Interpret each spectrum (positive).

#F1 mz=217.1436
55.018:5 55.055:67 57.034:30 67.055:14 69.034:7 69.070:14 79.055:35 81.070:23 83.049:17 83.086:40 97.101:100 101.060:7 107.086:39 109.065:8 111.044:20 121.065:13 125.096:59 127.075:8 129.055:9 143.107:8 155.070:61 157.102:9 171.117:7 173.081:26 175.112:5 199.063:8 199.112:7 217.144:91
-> Tentatively the lipid MG 8:0;O (C11H22O5, [M+H-H2O]+). tR 2.5 min.

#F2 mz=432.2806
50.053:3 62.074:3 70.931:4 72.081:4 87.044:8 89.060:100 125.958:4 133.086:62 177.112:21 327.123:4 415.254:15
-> Mass differences fit NH3 to 415.254. [M+NH4]+ of C18H38O10, probably Nonaethylene glycol, OCCOCCOCCOCCOCCOCCOCCOCCOCCO. tR 2.5 min.
Possible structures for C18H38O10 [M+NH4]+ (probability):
- Nonaethylene glycol, OCCOCCOCCOCCOCCOCCOCCOCCOCCO 0.87
- not listed 0.13

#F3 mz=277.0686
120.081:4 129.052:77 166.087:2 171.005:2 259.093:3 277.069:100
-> Tentatively 2-[2-(2-hydroxyethoxy)ethoxycarbonyl]benzoic acid, O=C(O)c1ccccc1C(=O)OCCOCCO (C12H14O6, [M+Na]+). Likely class: Benzene and substituted derivatives. tR 2.5 min.
Possible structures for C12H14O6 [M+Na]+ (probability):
- 2-[2-(2-hydroxyethoxy)ethoxycarbonyl]benzoic acid, O=C(O)c1ccccc1C(=O)OCCOCCO 0.54
- not listed 0.46

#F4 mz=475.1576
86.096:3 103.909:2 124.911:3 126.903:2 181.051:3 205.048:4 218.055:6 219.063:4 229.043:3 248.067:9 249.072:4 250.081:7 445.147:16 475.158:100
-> Mass differences fit CH2O to 445.147. By mass alone: 86.096 C5H12N+. Commonly read as 86.096 (leucine or isoleucine immonium), though other structures fit. tR 2.7 min.

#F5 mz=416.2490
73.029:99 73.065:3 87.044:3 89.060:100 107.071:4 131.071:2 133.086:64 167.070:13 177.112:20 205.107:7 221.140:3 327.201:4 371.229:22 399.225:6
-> Mass differences fit CH3NO to 371.229. Likely formula C17H34O10 ([M+NH4]+, ion C17H38NO10+). tR 2.6 min.
Possible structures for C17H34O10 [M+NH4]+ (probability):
- O=COCCOCCOCCOCCOCCOCCOCCOCCO (in silico) 0.21
- not listed 0.79

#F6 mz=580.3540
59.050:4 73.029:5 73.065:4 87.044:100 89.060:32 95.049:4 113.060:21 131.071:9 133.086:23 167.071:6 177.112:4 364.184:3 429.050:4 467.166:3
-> Best ion formula, uncertain: C24H54NO14+. Likely class: Organooxygen compounds. tR 2.6 min.
Possible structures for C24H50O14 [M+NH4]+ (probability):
- OCCOCCOCCOCCOCCOCCOCCOCCOCCOCCOCCOCCOO 0.20
- OCCOCCOCCOCCOCCOCCOOCCOCCOCCOCCOCCOCCO 0.04
- not listed 0.76

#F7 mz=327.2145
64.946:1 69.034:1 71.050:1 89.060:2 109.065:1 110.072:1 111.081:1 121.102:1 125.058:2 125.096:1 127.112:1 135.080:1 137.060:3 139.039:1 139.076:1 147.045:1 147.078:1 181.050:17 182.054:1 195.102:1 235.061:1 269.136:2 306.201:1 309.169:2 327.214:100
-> By mass alone: 127.112 C8H15O+, 125.096 C8H13O+, 121.102 C9H13+, 111.081 C7H11O+, 89.060 C4H9O2+. tR 2.6 min.

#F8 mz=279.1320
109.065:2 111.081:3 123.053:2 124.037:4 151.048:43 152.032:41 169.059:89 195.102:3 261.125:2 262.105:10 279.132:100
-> Mass differences fit NH3 to 262.105. Likely formula C12H20N2O4 ([M+Na]+, ion C12H20N2NaO4+). tR 2.6 min.

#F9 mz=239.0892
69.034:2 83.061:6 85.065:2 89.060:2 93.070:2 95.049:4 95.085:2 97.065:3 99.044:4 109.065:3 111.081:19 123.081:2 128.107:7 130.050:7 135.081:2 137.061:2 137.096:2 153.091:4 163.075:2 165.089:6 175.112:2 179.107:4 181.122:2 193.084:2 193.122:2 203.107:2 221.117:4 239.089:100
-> Mass differences fit C2H2O3 to 165.089. Best ion formula, uncertain: C10H16NaO5+. A better scan would help confirm this. tR 2.5 min.

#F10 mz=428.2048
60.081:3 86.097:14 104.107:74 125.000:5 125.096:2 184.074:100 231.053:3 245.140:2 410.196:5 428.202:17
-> Probably LPC 9:1;O2, C17H34NO9P, as [M+H]+. tR 2.5 min.

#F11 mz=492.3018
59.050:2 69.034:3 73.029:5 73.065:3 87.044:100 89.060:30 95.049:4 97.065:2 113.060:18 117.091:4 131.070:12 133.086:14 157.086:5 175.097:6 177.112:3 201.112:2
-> Tentatively OCCOCCOCCOCCOCCOOCCOCCOCCOCCOCCO or a related isomer (C20H42O12, [M+NH4]+). tR 2.5 min.
Possible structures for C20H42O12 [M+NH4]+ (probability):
- OCCOCCOCCOCCOCCOOCCOCCOCCOCCOCCO 0.20
- not listed 0.80

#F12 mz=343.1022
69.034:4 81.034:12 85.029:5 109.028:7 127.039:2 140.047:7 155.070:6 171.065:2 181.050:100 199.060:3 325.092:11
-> Mass differences fit H2O to 325.092, C6H10O5 to 181.050. Tentatively COc1cc(C(=O)OCC2OC(O)C(O)C(O)C2O)cc(OC)c1O or a related isomer (C15H20O10, [M+H-H2O]+). tR 2.6 min.
Possible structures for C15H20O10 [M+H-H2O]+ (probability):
- COc1cc(C(=O)OCC2OC(O)C(O)C(O)C2O)cc(OC)c1O 0.59
- Benzoic acid + 1O, 2MeO, O-Hex, COc1cc(C(=O)OC2OC(CO)C(O)C(O)C2O)cc(OC)c1O 0.05
- not listed 0.36

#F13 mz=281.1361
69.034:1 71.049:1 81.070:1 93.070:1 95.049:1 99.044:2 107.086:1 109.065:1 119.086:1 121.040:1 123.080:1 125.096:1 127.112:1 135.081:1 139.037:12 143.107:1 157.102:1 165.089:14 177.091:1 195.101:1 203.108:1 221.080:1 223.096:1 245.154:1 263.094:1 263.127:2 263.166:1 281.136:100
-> Likely formula C13H22O5 ([M+Na]+, ion C13H22NaO5+). tR 2.6 min.

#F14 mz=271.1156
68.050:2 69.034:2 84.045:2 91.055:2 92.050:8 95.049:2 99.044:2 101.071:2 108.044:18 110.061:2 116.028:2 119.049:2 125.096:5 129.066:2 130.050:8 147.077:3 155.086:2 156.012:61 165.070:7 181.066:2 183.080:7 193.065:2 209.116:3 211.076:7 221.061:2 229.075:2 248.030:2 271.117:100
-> Best ion formula, uncertain: C11H20NaO6+. This spectrum alone may not be enough to confirm it. tR 2.5 min.

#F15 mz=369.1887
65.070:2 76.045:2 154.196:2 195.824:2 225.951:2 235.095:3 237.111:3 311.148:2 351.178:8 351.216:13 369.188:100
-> Mass differences fit H2O to 351.178. Best ion formula, uncertain: C17H30NaO7+. tR 2.5 min.

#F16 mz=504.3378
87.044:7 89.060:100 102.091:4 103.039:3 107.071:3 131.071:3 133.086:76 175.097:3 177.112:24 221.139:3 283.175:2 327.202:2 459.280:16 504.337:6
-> Mass differences fit C2H7N to 459.280. Tentatively CCOCCOCCOCCOCCOCCOCCOCCOCCOCCOCCO (C22H46O11, [M+NH4]+). tR 2.6 min.
Possible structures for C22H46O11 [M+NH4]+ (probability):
- CCOCCOCCOCCOCCOCCOCCOCCOCCOCCOCCO 0.64
- OCCOCCOCCOCCOCCCCOCCOCCOCCOCCOCCO 0.03
- not listed 0.33

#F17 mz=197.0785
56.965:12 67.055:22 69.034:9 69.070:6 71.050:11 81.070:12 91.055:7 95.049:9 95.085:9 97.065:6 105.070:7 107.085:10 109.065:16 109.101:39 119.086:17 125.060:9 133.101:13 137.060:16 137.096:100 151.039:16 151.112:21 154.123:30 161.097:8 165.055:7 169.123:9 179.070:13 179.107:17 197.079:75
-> Best ion formula, uncertain: C8H14NaO4+. tR 2.5 min.

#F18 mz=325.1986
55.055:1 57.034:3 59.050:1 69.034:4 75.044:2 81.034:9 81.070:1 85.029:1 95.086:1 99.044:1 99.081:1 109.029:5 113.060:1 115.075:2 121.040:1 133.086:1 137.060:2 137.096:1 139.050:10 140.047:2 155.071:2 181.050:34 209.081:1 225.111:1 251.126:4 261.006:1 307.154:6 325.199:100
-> Best ion formula, uncertain: C16H30NaO5+. A better scan would help confirm this. tR 2.6 min.

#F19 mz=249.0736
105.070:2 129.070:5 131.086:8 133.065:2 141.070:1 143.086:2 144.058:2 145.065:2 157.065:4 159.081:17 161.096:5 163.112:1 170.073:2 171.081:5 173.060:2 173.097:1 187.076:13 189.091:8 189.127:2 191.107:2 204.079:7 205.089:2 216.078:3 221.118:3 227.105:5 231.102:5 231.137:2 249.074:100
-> Best ion formula, uncertain: C11H14NaO5+. This ion alone may not settle the call. tR 2.5 min.

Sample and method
Organism: Homo sapiens
Acquired on: Q Exactive
Preparation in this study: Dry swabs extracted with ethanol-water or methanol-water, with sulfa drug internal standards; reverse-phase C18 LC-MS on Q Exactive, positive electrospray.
Time: day 19
Method: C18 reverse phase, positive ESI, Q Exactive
Extract: ethanol-water (1:1)
Clinical group: Staphylococcus aureus device infection
Material: skin swab
Treatment: bacteriophage therapy with antibiotics
Project: Bacteriophage
Repository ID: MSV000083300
